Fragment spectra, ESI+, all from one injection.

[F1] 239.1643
strong (>30%): 123.0806
medium (5-30%): 69.0702 [C5H9+] 85.0649 [C5H9O+] 89.0598 95.0856 [C7H11+] 97.0649 [C6H9O+] 100.1122 107.0857 [C8H11+] 109.1013 [C8H13+] 113.0599 [C6H9O2+] 121.1014 123.1170 [C9H15+] 124.0840 133.0861 135.1171 [C10H15+] 147.0682 163.1119 [C11H15O+ (C3H8O2 lost)] 181.1228 [C11H17O2+ (C3H6O lost)]
Annotation: C14H23O3+; most likely C14H22O3 as [M+H]+. No structure assigned. (p = 0.82). RT 4.7 min.

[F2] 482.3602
strong (>30%): 104.1071 [C5H14NO+]
medium (5-30%): 64.9116 83.0858 [C6H11+] 86.0965 [C5H12N+] 90.9767 91.8885 95.0857 [C7H11+] 97.0648 [C6H9O+] 99.0440 [C5H7O2+] 107.0857 [C8H11+] 109.1014 [C8H13+] 111.1395 121.1016 123.0807 123.1174 [C9H15+] 184.0738 [C5H15NO4P+] 268.1665 [C11H27NO4P+] 343.1786
Annotation: Tentatively the lipid LPC O-16:0 (C24H52NO6P, [M+H]+). A better scan would help confirm this. (p = 0.63). RT 5.4 min.

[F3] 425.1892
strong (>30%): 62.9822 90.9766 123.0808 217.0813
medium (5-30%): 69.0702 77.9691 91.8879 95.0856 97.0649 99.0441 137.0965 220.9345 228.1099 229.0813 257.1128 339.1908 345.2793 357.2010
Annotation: By mass alone: 137.0965 C9H13O+, 95.0856 C7H11+, 69.0702 C5H9+. RT 5.5 min.

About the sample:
Source: Mus musculus
Acquired on: Q Exactive
Material: feces
Treatment: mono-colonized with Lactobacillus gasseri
Title: Mono-Colonized GF Reporter Mice
Tags: Germ-free, Mouse
